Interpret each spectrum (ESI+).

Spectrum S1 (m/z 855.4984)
peaks = [(169.1337, 5, "C9H17N2O+"), (197.1287, 12, "C10H17N2O2+"), (263.1396, 27, "C14H19N2O3+"), (296.1974, 12, "C15H26N3O3+"), (298.1768, 14), (360.1925, 100), (361.1960, 12), (369.2501, 7), (379.2349, 5), (395.2656, 6), (397.2452, 36), (468.3195, 8, "C23H42N5O5+"), (478.3036, 11, "C24H40N5O5+"), (496.3138, 14)]
Interpretation: Tentatively CC(C)C(NC(=O)C(NC(=O)C1CCCN1C(=O)C(N)C(C)O)C(C)C)C(=O)NC(C(=O)N1CCCC1C(=O)N1CCCC1C(=O)NC(Cc1ccccc1)C(=O)O)C(C)C or a related isomer (C43H66N8O10, [M+H]+). Likely class: Polypeptides. Confidence 0.63. Observed at 3.7 min.
Structure candidates for C43H66N8O10 [M+H]+, most likely first: 0.63 CC(C)C(NC(=O)C(NC(=O)C1CCCN1C(=O)C(N)C(C)O)C(C)C)C(=O)NC(C(=O)N1CCCC1C(=O)N1CCCC1C(=O)NC(Cc1ccccc1)C(=O)O)C(C)C; 0.37 something else

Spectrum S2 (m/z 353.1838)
peaks = [(101.0597, 3, "C5H9O2+"), (107.9671, 1), (111.0806, 2, "C7H11O+"), (113.0597, 4, "C6H9O2+"), (115.0753, 2, "C6H11O2+"), (123.0418, 2, "C5H8NaO2+"), (123.0807, 6, "C8H11O+"), (137.0575, 2, "C6H10NaO2+"), (181.0737, 4, "C10H10N2Na+"), (182.0579, 2, "C10H9NNaO+"), (193.0837, 1, "C9H14NaO3+"), (210.0520, 3, "C11H9NNaO2+"), (227.0794, 18, "C11H12N2NaO2+"), (231.2538, 1), (248.9003, 3), (265.1412, 2), (266.9129, 1), (353.1840, 100, "C19H26N2NaO3+ (precursor)")]
Interpretation: Likely Trp-C8:0, CCCCCCCC(=O)NC(Cc1c[nH]c2ccccc12)C(=O)O or a close isomer (C19H26N2O3, [M+Na]+). Confidence 0.88. Observed at 6.2 min.
Structure candidates for C19H26N2O3 [M+Na]+, most likely first: 0.39 Trp-C8:0, CCCCCCCC(=O)NC(Cc1c[nH]c2ccccc12)C(=O)O; 0.04 3-(1H-indol-3-yl)-2-(2-propylpentanoylamino)propanoic acid, CCCC(CCC)C(=O)NC(Cc1c[nH]c2ccccc12)C(=O)O; 0.57 something else

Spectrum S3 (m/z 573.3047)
peaks = [(155.0107, 22, "C3H8O5P+"), (313.2743, 100, "C19H37O3+"), (314.2776, 14)]
Interpretation: Likely the lipid LPI 16:0 (C25H49O12P, [M+H]+). Confidence 0.89. Observed at 7.3 min.

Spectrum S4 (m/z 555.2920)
peaks = [(101.0599, 7, "C5H9O2+"), (109.1015, 7, "C8H13+"), (123.0418, 6), (123.0807, 8, "C8H11O+"), (123.1171, 5, "C9H15+"), (155.0107, 94, "C3H8O5P+"), (239.2373, 7, "C16H31O+"), (313.2743, 100, "C19H37O3+"), (314.2768, 14), (317.0641, 5, "C9H18O10P+"), (401.2899, 4, "C22H41O6+")]
Interpretation: Ion formula probably C25H48O11P+. This ion alone may not settle the call. Confidence 0.72. Observed at 7.3 min.

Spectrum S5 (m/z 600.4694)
peaks = [(131.0706, 4, "C6H11O3+"), (133.0861, 100, "C6H13O3+"), (177.1124, 27, "C8H17O4+"), (415.2548, 12, "C18H39O10+")]
Interpretation: Likely Polidocanol, CCCCCCCCCCCCOCCOCCOCCOCCOCCOCCOCCOCCOCCO or a close isomer (C30H62O10, [M+NH4]+). Likely class: Organooxygen compounds. Confidence 0.76. Observed at 7.8 min.
Structure candidates for C30H62O10 [M+NH4]+, most likely first: 0.76 Polidocanol, CCCCCCCCCCCCOCCOCCOCCOCCOCCOCCOCCOCCOCCO; 0.24 something else

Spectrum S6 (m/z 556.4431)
peaks = [(133.0861, 100, "C6H13O3+"), (177.1124, 30, "C8H17O4+"), (283.1758, 7, "C12H27O7+"), (327.2018, 6, "C14H31O8+"), (371.2282, 21, "C16H35O9+")]
Interpretation: Tentatively Octaethylene glycol monododecyl ether, CCCCCCCCCCCCOCCOCCOCCOCCOCCOCCOCCOCCO or a related isomer (C28H58O9, [M+NH4]+). Likely class: Organooxygen compounds. Confidence 0.68. Observed at 7.8 min.
Structure candidates for C28H58O9 [M+NH4]+, most likely first: 0.68 Octaethylene glycol monododecyl ether, CCCCCCCCCCCCOCCOCCOCCOCCOCCOCCOCCOCCO; 0.32 something else

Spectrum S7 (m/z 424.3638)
peaks = [(133.0861, 90), (151.0968, 10, "C6H15O4+"), (177.1124, 15), (195.1230, 8, "C8H19O5+"), (239.1493, 100, "C10H23O6+"), (240.1527, 6)]
Interpretation: Likely Laureth-5, CCCCCCCCCCCCOCCOCCOCCOCCOCCO or a close isomer (C22H46O6, [M+NH4]+). Likely class: Organooxygen compounds. Confidence 0.79. Observed at 7.8 min.
Structure candidates for C22H46O6 [M+NH4]+, most likely first: 0.44 Laureth-5, CCCCCCCCCCCCOCCOCCOCCOCCOCCO; 0.17 CCCCCCCCCCC(C)OCCOCCOCCOCCOCCO; 0.04 CCCCCCCCCC(CC)OCCOCCOCCOCCOCCO; 0.03 CCCCCCCC(CCCC)OCCOCCOCCOCCOCCO; 0.32 something else

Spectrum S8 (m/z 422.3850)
peaks = [(111.0805, 5, "C7H11O+"), (113.0597, 5, "C6H9O2+"), (115.0754, 5, "C6H11O2+"), (123.0417, 5), (123.0805, 8, "C8H11O+"), (133.0861, 37), (151.0967, 5, "C6H15O4+"), (169.0861, 5), (177.1123, 6), (195.1230, 100, "C8H19O5+")]
Interpretation: Ion C23H52NO5+, likely [M+NH4]+ of C23H48O5; structure open. Confidence 0.84. Observed at 8.1 min.
Structure candidates for C23H48O5 [M+NH4]+, most likely first: 0.48 2-[2-[2-(2-pentadecoxyethoxy)ethoxy]ethoxy]ethanol, CCCCCCCCCCCCCCCOCCOCCOCCOCCO; 0.52 something else

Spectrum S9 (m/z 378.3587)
peaks = [(101.0598, 12, "C5H9O2+"), (109.0647, 5, "C7H9O+"), (109.1013, 7, "C8H13+"), (111.0806, 11, "C7H11O+"), (113.0598, 11, "C6H9O2+"), (115.0757, 16, "C6H11O2+"), (115.0868, 43), (123.0806, 16, "C8H11O+"), (125.0598, 8), (133.0862, 19), (141.0911, 11, "C8H13O2+"), (151.0968, 100, "C6H15O4+"), (152.1001, 6), (169.0859, 6), (195.1231, 26), (196.1262, 7), (337.1624, 12), (337.2567, 9)]
Interpretation: Tentatively 2-[2-(2-pentadecoxyethoxy)ethoxy]ethanol, CCCCCCCCCCCCCCCOCCOCCOCCO or a related isomer (C21H44O4, [M+NH4]+). Confidence 0.52. Observed at 8.1 min.
Structure candidates for C21H44O4 [M+NH4]+, most likely first: 0.52 2-[2-(2-pentadecoxyethoxy)ethoxy]ethanol, CCCCCCCCCCCCCCCOCCOCCOCCO; 0.48 something else

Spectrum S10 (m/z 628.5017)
peaks = [(133.0861, 100, "C6H13O3+"), (134.0894, 4), (177.1125, 27, "C8H17O4+"), (221.1385, 4, "C10H21O5+"), (415.2543, 10, "C18H39O10+")]
Interpretation: Tentatively CCCCCCCCCCCCCCOCCOCCOCCOCCOCCOCCOCCOCCOCCO or a related isomer (C32H66O10, [M+NH4]+). Likely class: Organooxygen compounds. Confidence 0.52. Observed at 8.2 min.
Structure candidates for C32H66O10 [M+NH4]+, most likely first: 0.52 CCCCCCCCCCCCCCOCCOCCOCCOCCOCCOCCOCCOCCOCCO; 0.48 something else

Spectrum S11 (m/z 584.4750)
peaks = [(133.0861, 100, "C6H13O3+"), (134.0894, 4), (177.1124, 28, "C8H17O4+"), (221.1389, 5, "C10H21O5+"), (283.1758, 4, "C12H27O7+"), (371.2281, 17, "C16H35O9+")]
Interpretation: Ion formula probably C30H66NO9+. Likely class: Organooxygen compounds. Confidence 0.66. Observed at 8.2 min.
Structure candidates for C30H62O9 [M+NH4]+, most likely first: 0.47 CCCCCCCCCCCCCCOCCOCCOCCOCCOCCOCCOCCOCCO; 0.53 something else

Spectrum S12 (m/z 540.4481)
peaks = [(133.0861, 100), (177.1124, 25), (221.1389, 4), (239.1494, 6, "C10H23O6+"), (283.1754, 5, "C12H27O7+"), (327.2018, 31, "C14H31O8+")]
Interpretation: Tentatively CCCCCCCCCCCCCCOCCOCCOCCOCCOCCOCCOCCO or a related isomer (C28H58O8, [M+NH4]+). Confidence 0.51. Observed at 8.2 min.
Structure candidates for C28H58O8 [M+NH4]+, most likely first: 0.51 CCCCCCCCCCCCCCOCCOCCOCCOCCOCCOCCOCCO; 0.03 CCCCCCCCCCCCC(C)OCCOCCOCCOCCOCCOCCOCCO (in silico); 0.46 something else

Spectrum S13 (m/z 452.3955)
peaks = [(133.0861, 97), (151.0967, 10, "C6H15O4+"), (177.1124, 14), (195.1230, 8, "C8H19O5+"), (239.1493, 100, "C10H23O6+"), (240.1526, 6)]
Interpretation: Ion C24H54NO6+, likely [M+NH4]+ of C24H50O6; structure open. Confidence 0.75. Observed at 8.3 min.
Structure candidates for C24H50O6 [M+NH4]+, most likely first: 0.30 CCCCCCCCCCCCCCOCCOCCOCCOCCOCCO; 0.05 CCCCCCCCCCCCC(C)OCCOCCOCCOCCOCCO (in silico); 0.65 something else

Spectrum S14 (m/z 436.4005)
peaks = [(101.0597, 10, "C5H9O2+"), (109.1014, 4, "C8H13+"), (111.0804, 6, "C7H11O+"), (113.0597, 9, "C6H9O2+"), (115.0754, 9, "C6H11O2+"), (121.1012, 5, "C9H13+"), (123.0805, 10, "C8H11O+"), (133.0861, 27), (137.0962, 5, "C9H13O+"), (151.0967, 6, "C6H15O4+"), (157.0859, 7, "C8H13O3+"), (177.1121, 5), (195.1229, 100, "C8H19O5+"), (196.1264, 6), (209.0786, 8), (436.3946, 22)]
Interpretation: Tentatively 2-[2-[2-(2-hexadecoxyethoxy)ethoxy]ethoxy]ethanol, CCCCCCCCCCCCCCCCOCCOCCOCCOCCO or a related isomer (C24H50O5, [M+NH4]+). Likely class: Organooxygen compounds. Confidence 0.68. Observed at 8.3 min.
Structure candidates for C24H50O5 [M+NH4]+, most likely first: 0.68 2-[2-[2-(2-hexadecoxyethoxy)ethoxy]ethoxy]ethanol, CCCCCCCCCCCCCCCCOCCOCCOCCOCCO; 0.32 something else

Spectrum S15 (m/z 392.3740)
peaks = [(101.0601, 21, "C5H9O2+"), (109.0650, 15, "C7H9O+"), (111.0807, 19, "C7H11O+"), (113.0599, 32, "C6H9O2+"), (115.0756, 11, "C6H11O2+"), (121.1014, 11, "C9H13+"), (123.0806, 29, "C8H11O+"), (131.0704, 7, "C6H11O3+"), (133.0859, 27), (137.0961, 11, "C9H13O+"), (141.0911, 10, "C8H13O2+"), (151.0967, 100, "C6H15O4+"), (157.0860, 11), (169.0863, 10), (195.1228, 13), (351.1420, 11), (351.1779, 11), (351.2714, 13)]
Interpretation: Ion formula probably C22H50NO4+. Confidence 0.68. Observed at 8.3 min.
Structure candidates for C22H46O4 [M+NH4]+, most likely first: 0.32 2-[2-(2-hexadecoxyethoxy)ethoxy]ethanol, CCCCCCCCCCCCCCCCOCCOCCOCCO; 0.68 something else

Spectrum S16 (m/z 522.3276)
peaks = [(101.0599, 50, "C5H9O2+"), (107.0856, 14, "C8H11+"), (109.0650, 15, "C7H9O+"), (109.1012, 22, "C8H13+"), (111.0806, 33, "C7H11O+"), (113.0598, 71, "C6H9O2+"), (115.0755, 40, "C6H11O2+"), (121.1012, 21, "C9H13+"), (123.0805, 100, "C8H11O+"), (131.0703, 16, "C6H11O3+"), (137.0964, 26, "C9H13O+"), (139.0754, 21, "C8H11O2+"), (141.0911, 16, "C8H13O2+"), (153.0911, 17, "C9H13O2+"), (155.1068, 17, "C9H15O2+"), (157.0861, 20, "C8H13O3+"), (169.0860, 18, "C9H13O3+"), (179.1065, 14, "C11H15O2+")]
Interpretation: Ion formula probably C25H48NO10+. Confidence 0.52. Observed at 8.5 min.

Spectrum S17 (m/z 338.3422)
peaks = [(109.1014, 31, "C8H13+"), (111.1169, 16, "C8H15+"), (114.0915, 11, "C6H12NO+"), (121.1012, 24, "C9H13+"), (123.0806, 9, "C8H11O+"), (123.1170, 15, "C9H15+"), (125.0963, 17, "C8H13O+"), (128.1069, 15, "C7H14NO+"), (135.1170, 38, "C10H15+"), (139.1117, 12, "C9H15O+"), (149.1329, 35, "C11H17+"), (153.1275, 10, "C10H17O+"), (163.1483, 16, "C12H19+"), (209.0787, 27), (297.1316, 12), (303.3049, 48, "C22H39+ (loss of H2O + NH3)"), (321.3158, 43, "C22H41O+ (loss of NH3)"), (338.3423, 100, "C22H44NO+ (precursor)")]
Interpretation: Tentatively the lipid FA 22:1 amide (C22H43NO, [M+H]+). Confidence 0.57. Observed at 8.5 min.

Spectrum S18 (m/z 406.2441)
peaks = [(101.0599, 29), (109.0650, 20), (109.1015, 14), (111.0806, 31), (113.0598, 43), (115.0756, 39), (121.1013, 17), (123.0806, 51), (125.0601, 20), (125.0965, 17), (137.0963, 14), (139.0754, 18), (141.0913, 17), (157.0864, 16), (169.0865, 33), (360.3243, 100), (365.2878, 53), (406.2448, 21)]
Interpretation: Small ions: 169.0865 C9H13O3+, 157.0864 C8H13O3+, 141.0913 C8H13O2+, 137.0963 C9H13O+, 125.0965 C8H13O+, 125.0601 C7H9O2+, 123.0806 C8H11O+, 121.1013 C9H13+, 115.0756 C6H11O2+, 113.0598 C6H9O2+, 111.0806 C7H11O+, 109.1015 C8H13+, 109.0650 C7H9O+, 101.0599 C5H9O2+. No confident formula. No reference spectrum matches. Observed at 8.5 min.

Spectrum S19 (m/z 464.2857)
peaks = [(101.0599, 64, "C5H9O2+"), (107.0857, 22, "C8H11+"), (109.0649, 27, "C7H9O+"), (111.0806, 48, "C7H11O+"), (113.0599, 68, "C6H9O2+"), (115.0755, 55, "C6H11O2+"), (121.1013, 21, "C9H13+"), (123.0806, 100, "C8H11O+"), (125.0599, 20, "C7H9O2+"), (137.0964, 39, "C9H13O+"), (139.0755, 25, "C8H11O2+"), (141.0912, 31, "C8H13O2+"), (155.1069, 24, "C9H15O2+"), (157.0863, 18, "C8H13O3+"), (169.0860, 31, "C9H13O3+"), (171.1381, 25, "C10H19O2+"), (334.2226, 17, "C16H32NO6+"), (464.2863, 24, "C22H42NO9+ (precursor)")]
Interpretation: Ion C22H42NO9+, likely [M+NH4]+ of C22H38O9; structure open. Confidence 0.89. Observed at 8.5 min.

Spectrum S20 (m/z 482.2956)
peaks = [(101.0599, 36, "C5H9O2+"), (109.0649, 18, "C7H9O+"), (109.1013, 17, "C8H13+"), (111.0805, 22, "C7H11O+"), (113.0600, 28, "C6H9O2+"), (115.0755, 24, "C6H11O2+"), (123.0417, 23), (123.0806, 60, "C8H11O+"), (125.0597, 14, "C7H9O2+"), (131.0705, 32, "C6H11O3+"), (133.0862, 100, "C6H13O3+"), (137.0961, 17, "C9H13O+"), (177.1126, 31, "C8H17O4+"), (181.0837, 12), (195.0998, 12), (209.0787, 16), (237.1099, 14), (283.1756, 55, "C12H27O7+")]
Interpretation: Ion formula probably C22H44NO10+. This ion alone may not settle the call. Confidence 0.84. Observed at 8.5 min.

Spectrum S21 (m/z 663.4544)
peaks = [(123.0805, 4, "C8H11O+"), (439.2038, 13, "C26H32O4P+"), (495.2666, 100, "C30H40O4P+"), (496.2700, 20), (551.3293, 58, "C34H48O4P+"), (552.3317, 13), (607.3919, 11, "C38H56O4P+ (loss of C4H8)")]
Interpretation: [M+H]+ of C42H63O4P, probably Tris(2,4-di-tert-butylphenyl)phosphate, CC(C)(C)c1ccc(OP(=O)(Oc2ccc(C(C)(C)C)cc2C(C)(C)C)Oc2ccc(C(C)(C)C)cc2C(C)(C)C)c(C(C)(C)C)c1. Confidence 0.82. Observed at 8.6 min.
Structure candidates for C42H63O4P [M+H]+, most likely first: 0.82 Tris(2,4-di-tert-butylphenyl)phosphate, CC(C)(C)c1ccc(OP(=O)(Oc2ccc(C(C)(C)C)cc2C(C)(C)C)Oc2ccc(C(C)(C)C)cc2C(C)(C)C)c(C(C)(C)C)c1; 0.18 something else

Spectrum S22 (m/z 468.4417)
peaks = [(109.1014, 50, "C8H13+"), (111.1170, 18, "C8H15+"), (123.0806, 19, "C8H11O+"), (123.1169, 29, "C9H15+"), (133.0861, 36), (137.1327, 11, "C10H17+"), (149.1328, 14, "C11H17+"), (151.1485, 36, "C11H19+"), (163.1482, 12, "C12H19+"), (177.1125, 15), (191.1797, 19, "C14H23+"), (283.1750, 23), (387.3633, 14, "C27H47O+ (loss of C2H11NO2)"), (405.3734, 100, "C27H49O2+ (loss of C2H9NO)"), (406.3771, 14), (422.3718, 21), (423.3813, 20), (451.4146, 11, "C29H55O3+ (loss of NH3)")]
Interpretation: Ion C29H58NO3+, likely [M+NH4]+ of C29H54O3; structure open. Confidence 0.89. Observed at 8.6 min.

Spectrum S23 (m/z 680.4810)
peaks = [(439.2039, 6, "C26H32O4P+"), (495.2667, 76, "C30H40O4P+"), (496.2701, 16), (551.3292, 100, "C34H48O4P+"), (552.3329, 24), (607.3920, 52, "C38H56O4P+ (loss of C4H11N)"), (608.3956, 15), (663.4543, 9, "C42H64O4P+ (loss of NH3)")]
Interpretation: [M+NH4]+ of C42H63O4P, probably Tris(2,4-di-tert-butylphenyl)phosphate, CC(C)(C)c1ccc(OP(=O)(Oc2ccc(C(C)(C)C)cc2C(C)(C)C)Oc2ccc(C(C)(C)C)cc2C(C)(C)C)c(C(C)(C)C)c1. Likely class: Organic phosphoric acids and derivatives. Confidence 0.80. Observed at 8.6 min.
Structure candidates for C42H63O4P [M+NH4]+, most likely first: 0.80 Tris(2,4-di-tert-butylphenyl)phosphate, CC(C)(C)c1ccc(OP(=O)(Oc2ccc(C(C)(C)C)cc2C(C)(C)C)Oc2ccc(C(C)(C)C)cc2C(C)(C)C)c(C(C)(C)C)c1; 0.20 something else

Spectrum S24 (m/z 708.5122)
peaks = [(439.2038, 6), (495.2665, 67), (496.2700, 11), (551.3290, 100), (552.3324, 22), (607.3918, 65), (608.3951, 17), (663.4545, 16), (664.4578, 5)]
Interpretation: Mass differences fit C2H7N to 663.4545. Tentative formulas, best first: C44H71NO4P+ (score 0.11, explains 70%). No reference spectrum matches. Observed at 8.6 min.

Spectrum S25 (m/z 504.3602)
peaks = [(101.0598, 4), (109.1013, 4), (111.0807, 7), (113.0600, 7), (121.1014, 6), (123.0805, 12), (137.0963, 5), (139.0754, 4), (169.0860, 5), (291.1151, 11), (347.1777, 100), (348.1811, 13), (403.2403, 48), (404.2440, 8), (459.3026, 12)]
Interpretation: Mass differences fit C2H7N to 459.3026. Small ions: 123.0805 C8H11O+, 121.1014 C9H13+, 113.0600 C6H9O2+, 111.0807 C7H11O+. Tentative formulas, best first: C30H51NO3P+ (score 0.19, explains 87%). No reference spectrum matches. Observed at 8.8 min.

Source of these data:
Sample origin: Rhodococcus sp. OK269
Acquired on: Q Exactive
Study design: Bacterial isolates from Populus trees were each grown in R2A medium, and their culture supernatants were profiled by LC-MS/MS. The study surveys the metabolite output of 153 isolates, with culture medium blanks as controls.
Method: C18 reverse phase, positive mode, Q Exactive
Medium: R2A
Extract: methanol-water (1:1)
Strain: Rhodococcus sp. OK269
Material: culture supernatant
Study: Populus trees 153 microbial isolates
